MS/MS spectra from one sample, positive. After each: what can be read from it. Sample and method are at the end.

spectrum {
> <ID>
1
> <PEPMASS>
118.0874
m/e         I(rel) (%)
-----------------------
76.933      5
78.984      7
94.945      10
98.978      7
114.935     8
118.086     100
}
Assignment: Ion formula C5H12NO2+; adduct and structure open. This scan alone may not settle the call. Retention time: 4.9 min.

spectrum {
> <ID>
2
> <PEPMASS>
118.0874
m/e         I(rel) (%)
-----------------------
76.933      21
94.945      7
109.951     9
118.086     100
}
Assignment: Tentative composition C5H12NO2+. This scan alone may not settle the call. Retention time: 5.5 min.

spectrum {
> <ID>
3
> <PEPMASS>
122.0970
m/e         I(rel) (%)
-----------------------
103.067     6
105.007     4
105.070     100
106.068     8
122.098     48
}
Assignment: Ion formula C8H12N+; adduct and structure open. Class: Benzene and substituted derivatives. This scan alone may not settle the call. Confidence 0.98. Retention time: 5.1 min.
Fragment ions: 105.070: C8H9+ (loss of NH3); 122.098: C8H12N+ precursor

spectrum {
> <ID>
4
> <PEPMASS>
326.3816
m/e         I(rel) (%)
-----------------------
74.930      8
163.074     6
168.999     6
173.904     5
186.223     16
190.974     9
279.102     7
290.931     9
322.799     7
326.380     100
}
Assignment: Tentative composition C22H48N+. This scan alone may not settle the call. Retention time: 5.4 min.

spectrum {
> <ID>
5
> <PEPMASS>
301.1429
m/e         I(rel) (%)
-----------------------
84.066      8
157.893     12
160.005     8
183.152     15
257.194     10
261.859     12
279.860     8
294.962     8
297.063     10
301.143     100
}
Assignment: Tentative composition C16H22NaO4+. This scan alone may not settle the call. Retention time: 5.2 min.

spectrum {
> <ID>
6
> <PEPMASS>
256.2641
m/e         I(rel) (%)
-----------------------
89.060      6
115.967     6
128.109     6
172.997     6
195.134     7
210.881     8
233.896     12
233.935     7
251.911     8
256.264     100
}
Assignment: Tentative composition C16H34NO+. This scan alone may not settle the call. Retention time: 6.2 min.

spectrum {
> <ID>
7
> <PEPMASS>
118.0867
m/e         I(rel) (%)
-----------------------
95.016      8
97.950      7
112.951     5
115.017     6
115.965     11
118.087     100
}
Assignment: Tentative composition C5H12NO2+. This scan alone may not settle the call. Retention time: 6.0 min.

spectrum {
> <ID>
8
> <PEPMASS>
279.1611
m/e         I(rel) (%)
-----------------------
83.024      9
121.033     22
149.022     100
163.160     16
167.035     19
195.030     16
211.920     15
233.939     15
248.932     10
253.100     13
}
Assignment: Likely formula C16H22O4 ([M+H]+, ion C16H23O4+). Confidence 0.82. Retention time: 5.2 min.
Candidates for C16H22O4 [M+H]+, with the chance of each: Diisobutyl phthalate, CC(C)COC(=O)c1ccccc1C(=O)OCC(C)C (0.05); di-sec-butyl phthalate, CCC(C)OC(=O)c1ccccc1C(=O)OC(C)CC (0.05); not listed (0.90)
Fragment ions: 149.022: C8H5O3+; 167.035: C8H7O4+

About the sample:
Mass spectrometer: maXis 4G
Study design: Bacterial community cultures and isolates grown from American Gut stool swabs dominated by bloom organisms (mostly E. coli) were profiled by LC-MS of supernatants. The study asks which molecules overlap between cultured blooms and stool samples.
Run type: blank
Study: AMG Bloom Attack
Repository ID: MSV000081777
